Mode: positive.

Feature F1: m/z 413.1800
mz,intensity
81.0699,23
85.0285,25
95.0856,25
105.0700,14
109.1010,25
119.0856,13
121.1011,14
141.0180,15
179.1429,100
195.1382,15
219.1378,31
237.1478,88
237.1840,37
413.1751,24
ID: Neutral losses: C6H8O6 to 237.1478. Low-mass fragments fit 121.1011 C9H13+, 119.0856 C9H11+, 109.1010 C8H13+, 105.0700 C8H9+, 95.0856 C7H11+, 85.0285 C4H5O2+, 81.0699 C6H9+. RT 259 s.

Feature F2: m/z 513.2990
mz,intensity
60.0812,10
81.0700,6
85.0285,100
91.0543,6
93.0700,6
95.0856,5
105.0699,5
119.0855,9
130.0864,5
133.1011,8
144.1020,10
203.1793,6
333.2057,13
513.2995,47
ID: Candidate ion formulas, none certain: C26H45N2O6S+, score 0.54. Under C26H45N2O6S+: peaks explained: 333.2057 C20H29O4+, 203.1793 C15H23+, 144.1020 C7H14NO2+, 133.1011 C10H13+, 130.0864 C6H12NO2+, 119.0855 C9H11+, 105.0699 C8H9+, 95.0856 C7H11+, 93.0700 C7H9+, 91.0543 C7H7+, 85.0285 C4H5O2+, 81.0700 C6H9+, 60.0812 C3H10N+. RT 254 s.

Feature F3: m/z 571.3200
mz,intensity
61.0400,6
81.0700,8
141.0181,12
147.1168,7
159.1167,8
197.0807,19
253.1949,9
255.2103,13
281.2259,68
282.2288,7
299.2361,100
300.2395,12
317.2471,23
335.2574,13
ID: Candidate ion formulas, none certain: C32H47N2O5S+, score 0.22. Low-mass fragments fit 159.1167 C12H15+, 147.1168 C11H15+, 81.0700 C6H9+. RT 260 s.

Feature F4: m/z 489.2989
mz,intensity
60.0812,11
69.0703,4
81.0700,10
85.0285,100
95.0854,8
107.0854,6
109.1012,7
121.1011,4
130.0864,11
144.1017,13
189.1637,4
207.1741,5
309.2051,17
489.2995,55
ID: Candidate ion formulas, none certain: C24H45N2O6S+, score 0.33. Low-mass fragments fit 144.1017 C7H14NO2+, 130.0864 C6H12NO2+, 109.1012 C8H13+, 107.0854 C8H11+, 95.0854 C7H11+, 85.0285 C4H5O2+, 81.0700 C6H9+, 60.0812 C3H10N+. Often a marker: 85.0285 (the acylcarnitine marker); isomers are possible. RT 260 s.

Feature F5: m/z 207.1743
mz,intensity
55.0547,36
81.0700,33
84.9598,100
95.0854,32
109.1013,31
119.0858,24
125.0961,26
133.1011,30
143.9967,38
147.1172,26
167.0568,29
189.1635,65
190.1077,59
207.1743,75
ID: Neutral losses: H2O to 189.1635. Low-mass fragments fit 147.1172 C11H15+, 133.1011 C10H13+, 125.0961 C8H13O+, 119.0858 C9H11+, 109.1013 C8H13+, 95.0854 C7H11+, 81.0700 C6H9+, 55.0547 C4H7+. RT 254 s.

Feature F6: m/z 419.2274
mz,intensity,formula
67.0546,22,C5H7+
81.0701,42,C6H9+
83.0856,21,C6H11+
95.0855,57,C7H11+
97.1013,19,C7H13+
107.0854,19,C8H11+
109.1012,56,C8H13+
119.0856,20,C9H11+
123.1168,38,C9H15+
133.1010,26,C10H13+
179.1798,26,C13H23+
189.1639,72,C14H21+
207.1741,100,C14H23O+
225.1852,52,C14H25O2+
ID: Likely formula C20H34O9 ([M+H]+, ion C20H35O9+). RT 255 s.

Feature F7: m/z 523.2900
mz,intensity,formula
67.0545,30,C5H7+
69.0702,28,C5H9+
81.0700,54,C6H9+
95.0854,42,C7H11+
109.1010,45,C8H13+
121.1011,49,C9H13+
123.1167,37,C9H15+
135.1167,39,C10H15+
143.0705,24,C7H11O3+
205.1949,53,C15H25+
215.1796,29,C16H23+
233.1899,47,C16H25O+
251.2003,100,C16H27O2+
269.2108,53,C16H29O3+
ID: Ion formula probably C28H43O9+. This ion alone may not settle the call. RT 263 s.

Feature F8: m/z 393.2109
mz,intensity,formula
57.0703,15,C4H9+
69.0701,39,C5H9+
71.0857,10,C5H11+
73.0650,9,C4H9O+
85.0285,15,C4H5O2+
85.1014,5,C6H13+
89.0597,24,C4H9O2+
111.1168,94,C8H15+
129.1273,100,C8H17O+
141.0181,22,C6H5O4+
149.0232,11,C8H5O3+
150.0265,10,
199.1689,7,C12H23O2+
217.1203,5,
ID: Ion formula probably C18H33O9+. RT 261 s.

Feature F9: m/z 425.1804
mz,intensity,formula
81.0700,37,C6H9+
93.0699,100,C7H9+
95.0856,31,C7H11+
107.0856,46,C8H11+
109.0647,39,C7H9O+
119.0856,36,C9H11+
121.0648,94,C8H9O+
121.1012,93,C9H13+
135.0804,30,C9H11O+
163.1482,69,C12H19+
175.0754,42,C11H11O2+
175.1483,57,C13H19+
203.1433,40,C14H19O+
231.1380,74,C15H19O2+
ID: Ion formula probably C21H29O9+. RT 257 s.

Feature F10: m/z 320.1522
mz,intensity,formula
81.0700,45,C6H9+
83.0856,38,C6H11+
84.0444,20,C4H6NO+
95.0854,28,C7H11+
97.1012,33,C7H13+
107.0854,21,C8H11+
109.1012,21,C8H13+
121.1011,22,C9H13+
123.1169,28,C9H15+
125.0962,52,C8H13O+
130.0501,31,C5H8NO3+
131.0891,100,C7H15S+
148.0607,43,C5H10NO4+
207.0992,58,
ID: Ion formula probably C14H26NO5S+. RT 252 s.
Possible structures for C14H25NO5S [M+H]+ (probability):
0.07 CCCCCC(CC(=O)NC(CCC(=O)O)C(=O)O)SC (in silico)
0.03 CCCCCC1OC(O)CC1SCC(NC(C)=O)C(=O)O
0.90 something else

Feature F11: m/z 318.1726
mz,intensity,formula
69.0702,41,C5H9+
81.0701,46,C6H9+
85.0285,100,C4H5O2+
86.0319,60,
87.0327,59,
88.0402,28,C3H6NO2+
95.0855,59,C7H11+
107.0856,23,C8H11+
109.1014,25,C8H13+
137.1325,28,C10H17+
161.1325,27,C12H17+
169.1046,55,C10H17S+
229.1259,32,C12H21O2S+
263.1646,30,
ID: The ion is C15H28NO4S+. This scan alone may not settle the call. RT 256 s.

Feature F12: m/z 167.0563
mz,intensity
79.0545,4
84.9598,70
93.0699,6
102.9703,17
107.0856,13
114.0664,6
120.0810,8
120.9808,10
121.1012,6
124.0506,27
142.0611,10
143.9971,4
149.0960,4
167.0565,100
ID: Likely formula C6H6N4O2 ([M+H]+, ion C6H7N4O2+). RT 253 s.

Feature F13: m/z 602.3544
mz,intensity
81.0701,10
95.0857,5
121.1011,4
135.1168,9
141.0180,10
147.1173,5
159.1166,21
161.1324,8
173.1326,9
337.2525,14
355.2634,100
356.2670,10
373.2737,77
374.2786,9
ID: The ion is C30H52NO11+. RT 261 s.

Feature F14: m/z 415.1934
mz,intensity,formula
81.0700,14,C6H9+
93.0699,7,C7H9+
95.0857,7,C7H11+
109.1012,7,C8H13+
119.0853,8,C9H11+
133.1013,8,C10H13+
147.1168,4,
161.1323,8,C12H17+
199.0204,7,C6H8NaO6+
203.1423,7,C14H19O+
221.1538,7,C14H21O2+
239.1026,4,
239.1618,100,C12H24NaO3+
415.1932,15,C18H32NaO9+ precursor
ID: Ion formula probably C18H32NaO9+. RT 262 s.

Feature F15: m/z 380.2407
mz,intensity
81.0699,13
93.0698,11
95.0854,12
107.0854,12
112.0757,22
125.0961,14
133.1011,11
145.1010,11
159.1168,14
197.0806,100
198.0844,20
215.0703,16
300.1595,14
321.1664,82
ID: Neutral losses: C3H9N to 321.1664. Low-mass fragments fit 159.1168 C12H15+, 145.1010 C11H13+, 133.1011 C10H13+, 125.0961 C8H13O+, 112.0757 C6H10NO+, 107.0854 C8H11+, 95.0854 C7H11+, 93.0698 C7H9+, 81.0699 C6H9+. RT 264 s.

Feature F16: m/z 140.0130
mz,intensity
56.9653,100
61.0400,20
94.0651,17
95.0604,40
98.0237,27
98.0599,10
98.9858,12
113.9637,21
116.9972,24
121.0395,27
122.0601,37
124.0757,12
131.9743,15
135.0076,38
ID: No confident match or formula. RT 252 s.

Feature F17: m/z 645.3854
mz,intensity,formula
95.0856,15,C7H11+
107.0856,14,C8H11+
141.0911,17,C8H13O2+
145.1012,16,C11H13+
159.1016,21,C8H15O3+
159.1168,15,C12H15+
213.1641,16,C16H21+
253.1951,30,C19H25+
339.2683,17,C24H35O+
379.2997,29,
397.3104,66,
415.3208,100,C27H43O3+
416.3244,16,
433.3313,40,C27H45O4+
ID: Ion formula probably C33H57O12+. RT 254 s.

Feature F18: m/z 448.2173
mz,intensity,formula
81.0700,5,C6H9+
95.0855,7,C7H11+
109.1012,5,C8H13+
121.1011,4,
135.0799,2,
191.1429,10,C13H19O+
193.1585,7,C13H21O+
195.1379,12,C12H19O2+
208.0638,3,
219.1380,7,C14H19O2+
219.1729,2,
237.1485,100,C14H21O3+
237.1826,6,
238.1518,6,
ID: Likely formula C20H30O10 ([M+NH4]+, ion C20H34NO10+). RT 258 s.

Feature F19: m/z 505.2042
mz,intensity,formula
61.0400,7,
85.0285,13,C4H5O2+
162.1127,6,
187.0027,5,
199.0214,6,C6H8NaO6+
205.0128,7,
233.0089,7,
233.1537,9,C15H21O2+
245.1062,9,
269.1164,7,C17H17O3+
287.1278,16,C17H19O4+
329.1724,100,C18H26NaO4+
330.1758,9,
505.2049,39,C24H34NaO10+ precursor
ID: Likely formula C24H34O10 ([M+Na]+, ion C24H34NaO10+). RT 257 s.

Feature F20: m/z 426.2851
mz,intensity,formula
60.0812,12,C3H10N+
71.0858,40,C5H11+
79.0543,19,C6H7+
81.0699,7,C6H9+
85.0284,18,C4H5O2+
91.0541,12,C7H7+
95.0856,5,C7H11+
99.0804,68,C6H11O+
107.0855,22,C8H11+
121.1007,6,C9H13+
144.1021,9,C7H14NO2+
223.1689,11,C14H23O2+
233.1539,16,C15H21O2+
426.2847,100,C23H40NO6+ precursor
ID: Tentatively the lipid CAR 16:3;O2 (C23H39NO6, [M+H]+). RT 261 s.

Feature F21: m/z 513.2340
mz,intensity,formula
85.0285,20,C4H5O2+
125.0960,8,C8H13O+
149.0962,12,C10H13O+
165.0910,100,C10H13O2+
166.0949,5,
177.0909,9,C11H13O2+
189.0909,6,C12H13O2+
203.1065,22,C13H15O2+
205.1221,6,C13H17O2+
273.1476,6,C17H21O3+
283.1690,25,C19H23O2+
291.1598,4,C17H23O4+
301.1790,44,C19H25O3+
319.1902,32,C19H27O4+
ID: Likely formula C25H36O11 ([M+H]+, ion C25H37O11+). RT 259 s.

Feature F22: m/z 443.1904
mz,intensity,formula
81.0700,32,C6H9+
93.0699,65,C7H9+
107.0855,43,C8H11+
109.0648,44,C7H9O+
121.0648,87,C8H9O+
121.1012,73,C9H13+
135.0805,32,C9H11O+
163.1482,76,C12H19+
175.0753,32,C11H11O2+
175.1483,54,C13H19+
203.1430,40,C14H19O+
231.1380,82,C15H19O2+
249.1483,41,C15H21O3+
267.1575,100,
ID: Ion formula probably C21H31O10+. This ion alone may not settle the call. RT 257 s.

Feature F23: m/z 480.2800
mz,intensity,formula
67.0545,26,C5H7+
69.0701,33,C5H9+
81.0700,73,C6H9+
95.0854,63,C7H11+
109.1012,53,C8H13+
121.1011,43,C9H13+
123.1168,47,C9H15+
135.1168,37,C10H15+
189.1638,35,C14H21+
205.1951,31,C15H25+
207.1743,30,C14H23O+
233.1898,32,C16H25O+
251.2003,100,C16H27O2+
269.2108,45,C16H29O3+
ID: Ion formula probably C22H42NO10+. This scan alone may not settle the call. RT 262 s.

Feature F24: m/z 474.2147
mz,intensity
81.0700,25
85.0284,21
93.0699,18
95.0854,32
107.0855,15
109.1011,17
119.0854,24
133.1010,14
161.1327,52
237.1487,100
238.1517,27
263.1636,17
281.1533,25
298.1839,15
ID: Candidate ion formulas, none certain: C22H36NO8S+, score 0.47. Neutral losses: C6H8O6 to 298.1839. Low-mass fragments fit 161.1327 C12H17+, 133.1010 C10H13+, 119.0854 C9H11+, 109.1011 C8H13+, 107.0855 C8H11+, 95.0854 C7H11+, 93.0699 C7H9+, 85.0284 C4H5O2+, 81.0700 C6H9+. RT 258 s.

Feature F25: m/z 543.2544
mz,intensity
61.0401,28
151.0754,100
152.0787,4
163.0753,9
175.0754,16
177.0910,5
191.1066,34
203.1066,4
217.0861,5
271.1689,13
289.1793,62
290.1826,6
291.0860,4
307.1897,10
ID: Candidate ion formulas, none certain: C25H39N2O11+, score 0.47. RT 257 s.

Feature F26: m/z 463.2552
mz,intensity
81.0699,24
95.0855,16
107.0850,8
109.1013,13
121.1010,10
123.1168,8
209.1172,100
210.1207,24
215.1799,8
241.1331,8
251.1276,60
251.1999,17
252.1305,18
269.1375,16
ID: Low-mass fragments fit 123.1168 C9H15+, 121.1010 C9H13+, 109.1013 C8H13+, 107.0850 C8H11+, 95.0855 C7H11+, 81.0699 C6H9+. RT 262 s.

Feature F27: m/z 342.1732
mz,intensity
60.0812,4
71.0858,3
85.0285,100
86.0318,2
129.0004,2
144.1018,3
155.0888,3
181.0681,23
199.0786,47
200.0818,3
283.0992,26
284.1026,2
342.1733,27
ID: Candidate ion formulas, none certain: C17H28NO4S+, score 0.88. If right, neutral C17H27NO4S, [M+H]+. Under C17H28NO4S+: peaks explained: 283.0992 C14H19O4S+, 199.0786 C10H15O2S+, 181.0681 C10H13OS+, 85.0285 C4H5O2+, 60.0812 C3H10N+. Neutral losses: C3H9N to 283.0992. RT 258 s.

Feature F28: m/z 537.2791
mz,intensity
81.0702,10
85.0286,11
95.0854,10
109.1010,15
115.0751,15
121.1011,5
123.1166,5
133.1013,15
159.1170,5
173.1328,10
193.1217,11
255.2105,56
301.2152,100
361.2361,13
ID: Candidate ion formulas, none certain: C27H41N2O9+, score 0.26. Low-mass fragments fit 173.1328 C13H17+, 159.1170 C12H15+, 133.1013 C10H13+, 123.1166 C9H15+, 121.1011 C9H13+, 109.1010 C8H13+, 95.0854 C7H11+, 85.0286 C4H5O2+, 81.0702 C6H9+. RT 262 s.

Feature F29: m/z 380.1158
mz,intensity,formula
69.0703,24,C5H9+
81.0701,11,C6H9+
84.0809,15,C5H10N+
86.0965,27,C5H12N+
112.0756,100,C6H10NO+
141.0701,16,C11H9+
169.0648,51,C12H9O+
187.0752,24,C12H11O2+
197.0598,16,C13H9O2+
197.0809,35,C10H13O4+
215.0704,100,C13H11O3+
300.1584,74,C18H22NO3+
321.1666,16,
380.1164,24,C18H22NO6S+ precursor
ID: Likely formula C18H21NO6S ([M+H]+, ion C18H22NO6S+). RT 259 s.
Possible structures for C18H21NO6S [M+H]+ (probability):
0.05 O=C(C=CC=CC=Cc1ccc(OS(=O)(=O)O)c(O)c1)N1CCCCC1 (in silico)
0.05 O=C(C=CC=CC=Cc1ccc(O)c(OS(=O)(=O)O)c1)N1CCCCC1 (in silico)
0.90 something else

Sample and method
Species: Homo sapiens
Mass spectrometer: Q Exactive
Preparation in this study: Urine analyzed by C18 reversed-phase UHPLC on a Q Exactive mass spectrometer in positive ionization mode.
Method: C18 RP-UHPLC positive mode, Q Exactive
Material: urine
Clinical group: healthy
Study: SEED Grants - - Urine
Keywords: GNPS, Urine, SEED Grants, Metabolomics
